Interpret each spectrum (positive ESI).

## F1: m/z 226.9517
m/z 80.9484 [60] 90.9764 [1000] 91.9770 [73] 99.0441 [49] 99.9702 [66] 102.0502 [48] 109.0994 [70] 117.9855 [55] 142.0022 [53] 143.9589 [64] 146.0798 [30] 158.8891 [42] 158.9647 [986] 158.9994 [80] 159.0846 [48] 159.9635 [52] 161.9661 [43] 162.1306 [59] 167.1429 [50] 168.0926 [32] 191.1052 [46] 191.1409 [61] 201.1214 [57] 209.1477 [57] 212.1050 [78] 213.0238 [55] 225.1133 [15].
Likely inorganic or metal-containing ion. Confidence 0.80. Eluted at 10.0 min.

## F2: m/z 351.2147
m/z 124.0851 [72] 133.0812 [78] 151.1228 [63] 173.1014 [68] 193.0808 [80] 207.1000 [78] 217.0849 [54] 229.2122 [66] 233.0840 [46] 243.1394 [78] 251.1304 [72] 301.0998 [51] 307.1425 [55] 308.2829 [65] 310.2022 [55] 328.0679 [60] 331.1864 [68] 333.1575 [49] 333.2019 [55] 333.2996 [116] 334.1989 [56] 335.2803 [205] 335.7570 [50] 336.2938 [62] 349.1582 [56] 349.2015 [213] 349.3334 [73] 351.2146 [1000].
Ion formula probably C18H32NaO5+. This spectrum alone may not be enough to confirm it. Eluted at 9.3 min.

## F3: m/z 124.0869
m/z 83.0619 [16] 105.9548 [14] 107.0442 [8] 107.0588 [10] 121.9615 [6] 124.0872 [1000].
Ion formula probably C6H10N3+. This scan alone may not settle the call. Eluted at 9.8 min.

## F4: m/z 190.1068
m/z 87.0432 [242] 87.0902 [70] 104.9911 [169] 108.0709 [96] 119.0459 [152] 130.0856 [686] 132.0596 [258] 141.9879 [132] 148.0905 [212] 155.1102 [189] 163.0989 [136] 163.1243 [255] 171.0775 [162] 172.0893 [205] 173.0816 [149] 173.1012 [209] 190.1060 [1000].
Ion formula probably C8H16NO4+. Eluted at 9.2 min.

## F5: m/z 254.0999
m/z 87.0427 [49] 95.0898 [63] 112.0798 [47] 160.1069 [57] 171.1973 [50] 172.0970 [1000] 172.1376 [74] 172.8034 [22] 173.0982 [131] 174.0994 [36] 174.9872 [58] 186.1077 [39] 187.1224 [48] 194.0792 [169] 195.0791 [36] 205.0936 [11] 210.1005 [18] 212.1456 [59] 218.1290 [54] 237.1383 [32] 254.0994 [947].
Ion C10H17NNaO5+, likely [M+Na]+ of C10H17NO5; structure open. This scan alone may not settle the call. Confidence 0.76. Eluted at 8.7 min.
Assigned peaks: 254.0994 = C10H17NNaO5+ precursor | 194.0792 = C8H13NNaO3+ loss of C2H4O2 | 172.0970 = C8H14NO3+ loss of C2H3NaO2
Ranked candidates for C10H17NO5 [M+Na]+: 2-[acetyl(2-acetyloxyethyl)amino]ethyl acetate, CC(=O)OCCN(CCOC(C)=O)C(C)=O (33%) | other (67%)

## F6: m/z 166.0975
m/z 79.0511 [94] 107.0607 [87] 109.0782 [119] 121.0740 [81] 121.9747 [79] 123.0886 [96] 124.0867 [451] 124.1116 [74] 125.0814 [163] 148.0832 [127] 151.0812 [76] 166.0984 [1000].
Ion formula probably C8H12N3O+. Eluted at 9.3 min.

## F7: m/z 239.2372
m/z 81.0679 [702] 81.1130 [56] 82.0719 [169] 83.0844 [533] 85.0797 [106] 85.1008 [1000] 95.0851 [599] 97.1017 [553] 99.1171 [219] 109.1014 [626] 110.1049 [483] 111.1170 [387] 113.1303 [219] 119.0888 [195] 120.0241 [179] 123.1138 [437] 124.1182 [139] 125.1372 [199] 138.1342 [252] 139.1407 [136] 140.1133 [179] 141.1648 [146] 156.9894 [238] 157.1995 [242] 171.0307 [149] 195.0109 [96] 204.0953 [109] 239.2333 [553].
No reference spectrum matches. No formula scored well. Small ions: 141.1648 C10H21+, 111.1170 C8H15+, 109.1014 C8H13+, 99.1171 C7H15+, 97.1017 C7H13+, 95.0851 C7H11+, 85.1008 C6H13+, 83.0844 C6H11+. Eluted at 7.9 min.

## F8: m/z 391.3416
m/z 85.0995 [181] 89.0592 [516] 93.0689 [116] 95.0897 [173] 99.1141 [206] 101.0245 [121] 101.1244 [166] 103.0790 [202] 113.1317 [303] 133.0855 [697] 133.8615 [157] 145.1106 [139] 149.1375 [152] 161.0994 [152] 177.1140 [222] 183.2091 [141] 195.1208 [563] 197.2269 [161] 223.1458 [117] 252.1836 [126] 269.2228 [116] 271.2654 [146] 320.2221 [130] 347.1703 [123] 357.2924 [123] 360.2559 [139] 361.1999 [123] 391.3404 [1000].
Ion formula probably C22H47O5+. This scan alone may not settle the call. Eluted at 7.7 min.

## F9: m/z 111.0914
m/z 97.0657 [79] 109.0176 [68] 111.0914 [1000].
Ion formula probably C6H11N2+. This scan alone may not settle the call. Eluted at 9.9 min.

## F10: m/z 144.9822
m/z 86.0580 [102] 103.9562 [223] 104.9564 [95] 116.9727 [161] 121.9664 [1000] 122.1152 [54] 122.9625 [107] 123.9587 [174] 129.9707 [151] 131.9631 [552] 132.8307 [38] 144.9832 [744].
Likely inorganic or metal-containing ion. Confidence 0.80. Eluted at 9.2 min.

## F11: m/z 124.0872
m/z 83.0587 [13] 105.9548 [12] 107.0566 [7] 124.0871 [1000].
Composition C6H10N3+; not identified further. This scan alone may not settle the call. Eluted at 9.3 min.

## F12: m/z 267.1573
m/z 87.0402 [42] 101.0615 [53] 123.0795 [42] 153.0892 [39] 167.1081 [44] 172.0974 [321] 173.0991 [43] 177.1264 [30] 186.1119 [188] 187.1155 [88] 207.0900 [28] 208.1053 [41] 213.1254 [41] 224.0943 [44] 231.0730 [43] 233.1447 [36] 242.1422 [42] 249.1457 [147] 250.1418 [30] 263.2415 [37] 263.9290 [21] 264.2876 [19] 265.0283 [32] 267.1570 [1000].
Ion formula probably C15H23O4+. This spectrum alone may not be enough to confirm it. Eluted at 9.0 min.

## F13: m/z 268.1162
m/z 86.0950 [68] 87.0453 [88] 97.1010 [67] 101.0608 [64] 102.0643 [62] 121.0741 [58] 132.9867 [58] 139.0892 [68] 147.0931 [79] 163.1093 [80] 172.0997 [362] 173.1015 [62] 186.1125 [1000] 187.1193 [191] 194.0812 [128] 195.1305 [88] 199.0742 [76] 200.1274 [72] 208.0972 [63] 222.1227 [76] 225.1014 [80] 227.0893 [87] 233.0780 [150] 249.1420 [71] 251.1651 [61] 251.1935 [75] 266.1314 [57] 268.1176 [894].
Ion C11H19NNaO5+, likely [M+Na]+ of C11H19NO5; structure open. This scan alone may not settle the call. Confidence 0.73. Eluted at 9.7 min.
Assigned peaks: 268.1176 = C11H19NNaO5+ precursor | 227.0893 = C9H16NaO5+ loss of C2H3N | 208.0972 = C11H14NO3+ loss of H5NaO2 | 200.1274 = C10H18NO3+ loss of CHNaO2 | 194.0812 = C10H12NO3+ loss of CH7NaO2 | 186.1125 = C9H16NO3+ loss of C2H3NaO2 | 163.1093 = C9H16NaO+ | 101.0608 = C5H9O2+ | 97.1010 = C7H13+
Ranked candidates for C11H19NO5 [M+Na]+: CCC(=O)OCCN(CCOC(C)=O)C(C)=O (in silico) (8%) | 2-[formyl(2-propanoyloxyethyl)amino]ethyl propanoate, CCC(=O)OCCN(C=O)CCOC(=O)CC (7%) | other (85%)

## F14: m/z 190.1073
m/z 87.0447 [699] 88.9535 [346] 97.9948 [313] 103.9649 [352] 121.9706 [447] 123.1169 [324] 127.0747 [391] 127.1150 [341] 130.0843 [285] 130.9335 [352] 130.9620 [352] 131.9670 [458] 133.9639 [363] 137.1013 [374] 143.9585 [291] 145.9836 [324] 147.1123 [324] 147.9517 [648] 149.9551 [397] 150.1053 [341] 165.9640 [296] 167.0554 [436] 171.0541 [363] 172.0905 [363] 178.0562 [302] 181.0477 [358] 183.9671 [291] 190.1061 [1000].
Ion formula probably C8H16NO4+. Much of the strong signal is not assigned to this ion. Eluted at 10.0 min.

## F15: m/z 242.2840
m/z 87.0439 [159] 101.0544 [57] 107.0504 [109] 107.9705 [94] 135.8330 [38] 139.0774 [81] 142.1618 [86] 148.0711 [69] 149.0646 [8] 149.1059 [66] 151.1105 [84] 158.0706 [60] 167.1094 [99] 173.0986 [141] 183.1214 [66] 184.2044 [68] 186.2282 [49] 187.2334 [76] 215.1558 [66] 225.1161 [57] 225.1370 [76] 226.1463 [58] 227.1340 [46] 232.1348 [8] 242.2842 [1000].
Ion formula probably C16H36N+. Eluted at 9.8 min.

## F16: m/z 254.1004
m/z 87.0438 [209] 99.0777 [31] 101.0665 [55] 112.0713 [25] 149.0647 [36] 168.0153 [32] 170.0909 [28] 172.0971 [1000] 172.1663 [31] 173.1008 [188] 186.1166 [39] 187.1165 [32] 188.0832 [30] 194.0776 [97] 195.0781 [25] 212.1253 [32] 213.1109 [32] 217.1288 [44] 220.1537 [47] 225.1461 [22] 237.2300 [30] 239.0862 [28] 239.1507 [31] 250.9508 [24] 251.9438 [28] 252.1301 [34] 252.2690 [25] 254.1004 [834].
Ion formula probably C10H17NNaO5+. This ion alone may not settle the call. Confidence 0.76. Eluted at 9.3 min.
Assigned peaks: 254.1004 = C10H17NNaO5+ precursor | 194.0776 = C8H13NNaO3+ loss of C2H4O2 | 172.0971 = C8H14NO3+ loss of C2H3NaO2 | 87.0438 = C4H7O2+

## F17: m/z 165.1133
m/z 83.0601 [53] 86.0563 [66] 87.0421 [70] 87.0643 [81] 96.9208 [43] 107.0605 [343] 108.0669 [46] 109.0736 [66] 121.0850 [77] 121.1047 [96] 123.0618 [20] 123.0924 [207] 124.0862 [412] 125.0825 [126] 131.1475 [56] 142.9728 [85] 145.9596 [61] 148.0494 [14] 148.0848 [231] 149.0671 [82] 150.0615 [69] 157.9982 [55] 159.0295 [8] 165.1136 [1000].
Ion formula probably C8H13N4+. Eluted at 10.0 min.

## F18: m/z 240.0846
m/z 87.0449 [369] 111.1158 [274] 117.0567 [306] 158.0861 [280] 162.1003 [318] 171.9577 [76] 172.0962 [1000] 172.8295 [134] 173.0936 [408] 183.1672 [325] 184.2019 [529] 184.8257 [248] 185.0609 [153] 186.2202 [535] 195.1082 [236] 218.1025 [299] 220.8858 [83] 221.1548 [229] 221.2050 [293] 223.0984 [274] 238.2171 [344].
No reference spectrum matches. No formula scored well. Small ions: 87.0449 C4H7O2+. Eluted at 9.8 min.

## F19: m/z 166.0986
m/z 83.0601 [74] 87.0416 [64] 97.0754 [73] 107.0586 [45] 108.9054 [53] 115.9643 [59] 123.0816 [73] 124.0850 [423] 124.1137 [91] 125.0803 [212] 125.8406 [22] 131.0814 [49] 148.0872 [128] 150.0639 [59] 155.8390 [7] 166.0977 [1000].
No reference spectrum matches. No formula scored well. Mass differences fit H2O to 148.0872. Small ions: 97.0754 C5H9N2+, 83.0601 C4H7N2+. Eluted at 9.8 min.

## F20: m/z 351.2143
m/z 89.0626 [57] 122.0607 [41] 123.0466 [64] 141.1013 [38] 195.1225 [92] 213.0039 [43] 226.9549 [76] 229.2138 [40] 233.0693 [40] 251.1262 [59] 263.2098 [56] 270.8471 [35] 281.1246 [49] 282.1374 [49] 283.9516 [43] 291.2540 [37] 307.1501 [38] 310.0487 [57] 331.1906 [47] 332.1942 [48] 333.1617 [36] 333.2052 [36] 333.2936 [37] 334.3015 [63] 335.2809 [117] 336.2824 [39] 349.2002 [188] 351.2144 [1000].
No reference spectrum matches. No formula scored well. Mass differences fit H2O to 333.2052. Small ions: 122.0607 C7H8NO+. Eluted at 9.8 min.

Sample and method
Organism or sample type: Homo sapiens
MS platform: maXis
This injection: material: house floor surface swab
Title: Amazon urbanization skin and environmental samples
